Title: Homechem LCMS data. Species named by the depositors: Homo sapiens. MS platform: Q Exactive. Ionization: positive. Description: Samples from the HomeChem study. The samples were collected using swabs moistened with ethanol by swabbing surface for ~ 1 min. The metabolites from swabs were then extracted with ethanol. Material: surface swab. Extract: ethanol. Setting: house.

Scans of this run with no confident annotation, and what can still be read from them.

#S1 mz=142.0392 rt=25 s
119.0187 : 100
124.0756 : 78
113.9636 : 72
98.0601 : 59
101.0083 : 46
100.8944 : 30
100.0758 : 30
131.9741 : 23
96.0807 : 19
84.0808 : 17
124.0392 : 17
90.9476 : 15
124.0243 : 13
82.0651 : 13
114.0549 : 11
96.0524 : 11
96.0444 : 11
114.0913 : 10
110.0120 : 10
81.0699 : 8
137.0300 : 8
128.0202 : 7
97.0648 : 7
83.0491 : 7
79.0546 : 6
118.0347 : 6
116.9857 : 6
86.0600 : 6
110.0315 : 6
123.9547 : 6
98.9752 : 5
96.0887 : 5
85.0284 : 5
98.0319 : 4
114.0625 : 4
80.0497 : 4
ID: Small ions: 96.0444 C5H6NO+, 79.0546 C6H7+.

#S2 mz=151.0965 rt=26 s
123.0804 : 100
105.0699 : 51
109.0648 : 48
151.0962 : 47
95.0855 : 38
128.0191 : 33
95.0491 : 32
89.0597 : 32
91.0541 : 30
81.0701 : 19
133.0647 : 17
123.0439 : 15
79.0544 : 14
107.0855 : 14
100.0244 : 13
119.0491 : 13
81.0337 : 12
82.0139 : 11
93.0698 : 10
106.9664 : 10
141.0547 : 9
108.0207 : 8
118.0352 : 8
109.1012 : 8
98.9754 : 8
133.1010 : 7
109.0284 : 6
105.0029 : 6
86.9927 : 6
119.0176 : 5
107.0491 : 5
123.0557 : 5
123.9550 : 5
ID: Ion formula probably C6H15O4+.

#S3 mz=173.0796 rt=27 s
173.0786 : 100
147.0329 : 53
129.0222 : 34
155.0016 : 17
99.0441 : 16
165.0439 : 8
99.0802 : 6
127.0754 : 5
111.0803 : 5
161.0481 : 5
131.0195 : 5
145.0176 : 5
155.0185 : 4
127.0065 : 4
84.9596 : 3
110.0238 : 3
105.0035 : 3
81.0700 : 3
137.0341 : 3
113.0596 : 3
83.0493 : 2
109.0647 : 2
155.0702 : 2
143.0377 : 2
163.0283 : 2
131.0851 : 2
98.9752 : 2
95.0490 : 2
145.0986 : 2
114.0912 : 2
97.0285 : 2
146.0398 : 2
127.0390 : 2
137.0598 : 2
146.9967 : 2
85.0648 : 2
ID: Precursor loses C2H2O3 to 99.0802. Small ions: 127.0754 C7H11O2+, 111.0803 C7H11O+, 99.0802 C6H11O+, 99.0441 C5H7O2+, 81.0700 C6H9+.

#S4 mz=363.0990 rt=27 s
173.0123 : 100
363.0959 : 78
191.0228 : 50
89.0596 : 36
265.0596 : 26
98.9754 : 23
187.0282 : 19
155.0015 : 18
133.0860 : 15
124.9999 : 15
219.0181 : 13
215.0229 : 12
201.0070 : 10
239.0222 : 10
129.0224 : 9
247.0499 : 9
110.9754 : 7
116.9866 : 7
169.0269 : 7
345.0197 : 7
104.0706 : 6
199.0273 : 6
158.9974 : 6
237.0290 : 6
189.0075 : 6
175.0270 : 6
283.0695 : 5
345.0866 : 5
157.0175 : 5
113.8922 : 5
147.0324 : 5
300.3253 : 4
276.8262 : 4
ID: Likely metal adduct ion.

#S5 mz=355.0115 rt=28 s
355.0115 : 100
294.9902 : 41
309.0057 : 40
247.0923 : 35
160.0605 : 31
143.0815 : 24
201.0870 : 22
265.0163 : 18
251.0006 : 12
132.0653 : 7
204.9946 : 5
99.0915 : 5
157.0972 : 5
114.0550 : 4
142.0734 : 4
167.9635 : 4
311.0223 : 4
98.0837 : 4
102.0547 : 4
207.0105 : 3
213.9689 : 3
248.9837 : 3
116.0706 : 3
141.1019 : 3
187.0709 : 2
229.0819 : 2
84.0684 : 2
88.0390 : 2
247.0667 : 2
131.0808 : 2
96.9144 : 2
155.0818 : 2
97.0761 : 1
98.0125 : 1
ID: Precursor loses CH2O2 to 309.0057, C2H4O2 to 294.9902. Small ions: 143.0815 C6H11N2O2+, 132.0653 C5H10NO3+, 116.0706 C5H10NO2+, 114.0550 C5H8NO2+, 102.0547 C4H8NO2+, 99.0915 C5H11N2+.

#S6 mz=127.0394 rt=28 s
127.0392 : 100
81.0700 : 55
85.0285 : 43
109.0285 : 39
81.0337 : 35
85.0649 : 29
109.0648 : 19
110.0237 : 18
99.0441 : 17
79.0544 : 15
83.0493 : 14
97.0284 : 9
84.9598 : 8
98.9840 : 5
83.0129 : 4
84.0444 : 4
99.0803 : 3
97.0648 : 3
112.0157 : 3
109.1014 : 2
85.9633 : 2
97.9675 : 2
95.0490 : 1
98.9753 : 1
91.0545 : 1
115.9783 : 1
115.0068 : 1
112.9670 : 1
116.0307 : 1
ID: Ion formula C6H7O3+; adduct and structure open.
Peak assignments: 81.0337: C5H5O+ (CH2O2 lost); 83.0129: C4H3O2+ (C2H4O lost); 83.0493: C5H7O+ (CO2 lost); 85.0285: C4H5O2+ (C2H2O lost); 97.0284: C5H5O2+ (CH2O lost); 99.0441: C5H7O2+ (CO lost); 109.0285: C6H5O2+ (H2O lost); 127.0392: C6H7O3+ precursor

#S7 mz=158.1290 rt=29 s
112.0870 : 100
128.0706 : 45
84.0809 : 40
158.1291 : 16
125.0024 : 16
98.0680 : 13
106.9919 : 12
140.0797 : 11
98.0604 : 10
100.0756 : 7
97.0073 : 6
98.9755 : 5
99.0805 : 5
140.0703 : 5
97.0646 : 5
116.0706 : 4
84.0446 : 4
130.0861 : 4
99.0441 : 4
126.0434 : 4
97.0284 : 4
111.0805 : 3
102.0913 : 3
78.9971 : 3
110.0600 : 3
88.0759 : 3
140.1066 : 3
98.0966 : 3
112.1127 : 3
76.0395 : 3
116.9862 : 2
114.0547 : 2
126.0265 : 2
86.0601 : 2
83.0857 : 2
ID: Ion formula probably C7H16N3O+.
Peak assignments: 84.0446: C4H6NO+ (C3H10N2 lost); 84.0809: C5H10N+ (C2H6N2O lost); 97.0646: C6H9O+ (CH7N3 lost); 98.0604: C5H8NO+ (C2H8N2 lost); 99.0805: C6H11O+ (CH5N3 lost); 100.0756: C5H10NO+ (C2H6N2 lost); 112.0870: C5H10N3+ (C2H6O lost); 158.1291: C7H16N3O+ precursor

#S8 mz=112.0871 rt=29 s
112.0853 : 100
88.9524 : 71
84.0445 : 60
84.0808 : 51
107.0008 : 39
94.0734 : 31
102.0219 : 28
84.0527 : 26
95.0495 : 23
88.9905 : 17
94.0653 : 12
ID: Likely formula C5H9N3 ([M+H]+, ion C5H10N3+).

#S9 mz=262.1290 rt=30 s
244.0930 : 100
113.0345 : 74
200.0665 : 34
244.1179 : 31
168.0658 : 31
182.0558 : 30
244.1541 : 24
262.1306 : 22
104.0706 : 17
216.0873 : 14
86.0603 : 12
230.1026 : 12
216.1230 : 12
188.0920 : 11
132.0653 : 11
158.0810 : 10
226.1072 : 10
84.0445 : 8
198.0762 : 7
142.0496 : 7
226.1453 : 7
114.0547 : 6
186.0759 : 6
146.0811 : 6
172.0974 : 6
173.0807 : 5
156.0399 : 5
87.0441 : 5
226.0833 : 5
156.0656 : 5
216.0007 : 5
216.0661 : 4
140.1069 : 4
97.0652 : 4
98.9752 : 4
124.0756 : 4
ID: Ion formula probably C11H20NO6+. A better scan would help confirm this.
Peak assignments: 84.0445: C4H6NO+ (C7H14O5 lost); 86.0603: C4H8NO+ (C7H12O5 lost); 87.0441: C4H7O2+ (C7H13NO4 lost); 97.0652: C6H9O+ (C5H11NO5 lost); 104.0706: C4H10NO2+ (C7H10O4 lost); 114.0547: C5H8NO2+ (C6H12O4 lost); 124.0756: C7H10NO+ (C4H10O5 lost); 132.0653: C5H10NO3+ (C6H10O3 lost); 140.1069: C8H14NO+ (C3H6O5 lost); 142.0496: C6H8NO3+ (C5H12O3 lost); 146.0811: C6H12NO3+ (C5H8O3 lost); 156.0656: C7H10NO3+ (C4H10O3 lost); 158.0810: C7H12NO3+ (C4H8O3 lost); 168.0658: C8H10NO3+ (C3H10O3 lost); 172.0974: C8H14NO3+ (C3H6O3 lost); 173.0807: C8H13O4+ (C3H7NO2 lost); 186.0759: C8H12NO4+ (C3H8O2 lost); 188.0920: C8H14NO4+ (C3H6O2 lost); 198.0762: C9H12NO4+ (C2H8O2 lost); 216.0873: C9H14NO5+ (C2H6O lost); 216.1230: C10H18NO4+ (CH2O2 lost); 226.1072: C11H16NO4+ (2 H2O lost); 230.1026: C10H16NO5+ (CH4O lost); 244.0930: C11H16O6+•; 244.1179: C11H18NO5+ (H2O lost); 262.1306: C11H20NO6+ precursor

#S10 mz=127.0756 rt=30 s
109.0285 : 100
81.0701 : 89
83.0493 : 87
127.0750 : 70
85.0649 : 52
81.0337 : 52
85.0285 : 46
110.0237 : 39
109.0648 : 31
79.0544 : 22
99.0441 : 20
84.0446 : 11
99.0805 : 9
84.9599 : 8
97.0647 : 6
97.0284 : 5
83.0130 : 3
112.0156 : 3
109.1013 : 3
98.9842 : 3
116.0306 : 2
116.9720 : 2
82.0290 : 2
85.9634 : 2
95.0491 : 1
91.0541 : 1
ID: Likely formula C7H10O2 ([M+H]+, ion C7H11O2+).
Peak assignments: 79.0544: C6H7+ (CH4O2 lost); 81.0337: C5H5O+ (C2H6O lost); 81.0701: C6H9+ (CH2O2 lost); 83.0493: C5H7O+ (C2H4O lost); 85.0285: C4H5O2+ (C3H6 lost); 85.0649: C5H9O+ (C2H2O lost); 97.0284: C5H5O2+ (C2H6 lost); 97.0647: C6H9O+ (CH2O lost); 99.0441: C5H7O2+ (C2H4 lost); 99.0805: C6H11O+ (CO lost); 109.0648: C7H9O+ (H2O lost); 127.0750: C7H11O2+ precursor
Ranked candidates for C7H10O2 [M+H]+: 2-oxohept-3-enal, CCCC=CC(=O)C=O: 9%; 5-propylfuran-3-one, CCCC1=CC(=O)CO1: 6%; 2-propylbut-2-enedial, CCCC(C=O)=CC=O: 4%; 4-oxohept-2-enal, CCCC(=O)C=CC=O: 4%; other: 77%

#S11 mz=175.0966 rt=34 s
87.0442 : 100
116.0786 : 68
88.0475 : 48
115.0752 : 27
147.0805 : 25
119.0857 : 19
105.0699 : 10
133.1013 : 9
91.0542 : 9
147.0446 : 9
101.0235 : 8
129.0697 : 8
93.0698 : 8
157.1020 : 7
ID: Likely formula C8H14O4 ([M+H]+, ion C8H15O4+).

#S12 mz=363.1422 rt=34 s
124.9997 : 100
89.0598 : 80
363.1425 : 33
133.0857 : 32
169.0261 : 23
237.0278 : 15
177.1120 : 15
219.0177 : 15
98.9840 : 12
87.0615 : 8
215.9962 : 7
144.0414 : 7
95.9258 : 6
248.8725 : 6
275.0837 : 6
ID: [M+H]+ of C12H27O10P; best candidate, uncertain: hexaethylene glycol monophosphate, O=P(O)(O)OCCOCCOCCOCCOCCOCCO. Class: Organic phosphoric acids and derivatives.
Peak assignments: 89.0598: C4H9O2+; 98.9840: H4O4P+; 124.9997: C2H6O4P+; 133.0857: C6H13O3+; 169.0261: C4H10O5P+ (C8H18O5 lost); 177.1120: C8H17O4+ (C4H11O6P lost); 363.1425: C12H28O10P+ precursor
Ranked candidates for C12H27O10P [M+H]+: hexaethylene glycol monophosphate, O=P(O)(O)OCCOCCOCCOCCOCCOCCO: 62%; bis[2-[2-(2-hydroxyethoxy)ethoxy]ethyl] hydrogen phosphate, O=P(O)(OCCOCCOCCO)OCCOCCOCCO: 11%; other: 27%

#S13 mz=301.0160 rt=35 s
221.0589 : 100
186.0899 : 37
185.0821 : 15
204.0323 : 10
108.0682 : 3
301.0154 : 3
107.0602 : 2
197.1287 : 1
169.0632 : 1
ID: Precursor loses SO3 to 221.0589. Ranked ion formulas (unconfirmed): C10H10ClN4O3S+ (93% of fragment height).

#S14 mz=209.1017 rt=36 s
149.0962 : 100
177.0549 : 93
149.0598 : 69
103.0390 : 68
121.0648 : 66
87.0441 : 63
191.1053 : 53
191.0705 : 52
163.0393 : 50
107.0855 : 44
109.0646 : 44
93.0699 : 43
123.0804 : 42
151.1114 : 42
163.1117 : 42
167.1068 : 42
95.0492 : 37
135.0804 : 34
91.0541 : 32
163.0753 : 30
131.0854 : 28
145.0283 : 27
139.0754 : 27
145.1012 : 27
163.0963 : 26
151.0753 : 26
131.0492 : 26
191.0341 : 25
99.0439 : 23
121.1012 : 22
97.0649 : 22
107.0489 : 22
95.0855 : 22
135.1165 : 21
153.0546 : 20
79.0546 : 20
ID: Ion formula C8H17O6+; adduct and structure open. A better scan would help confirm this.

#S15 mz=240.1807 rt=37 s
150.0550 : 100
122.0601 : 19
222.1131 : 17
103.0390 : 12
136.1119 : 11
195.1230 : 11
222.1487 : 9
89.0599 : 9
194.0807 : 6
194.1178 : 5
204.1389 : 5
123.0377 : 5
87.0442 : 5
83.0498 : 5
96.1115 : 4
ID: Ion formula C10H26NO5+; adduct and structure open. A better scan would help confirm this.

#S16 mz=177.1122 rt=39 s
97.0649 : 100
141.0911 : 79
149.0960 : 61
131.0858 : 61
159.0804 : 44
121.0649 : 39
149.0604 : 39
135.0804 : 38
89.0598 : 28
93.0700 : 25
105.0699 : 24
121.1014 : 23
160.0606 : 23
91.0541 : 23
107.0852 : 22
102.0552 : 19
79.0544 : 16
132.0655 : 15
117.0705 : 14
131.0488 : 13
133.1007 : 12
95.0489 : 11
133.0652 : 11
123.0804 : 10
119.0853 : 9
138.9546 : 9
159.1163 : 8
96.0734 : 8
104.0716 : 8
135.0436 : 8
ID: Likely formula C8H16O4 ([M+H]+, ion C8H17O4+).
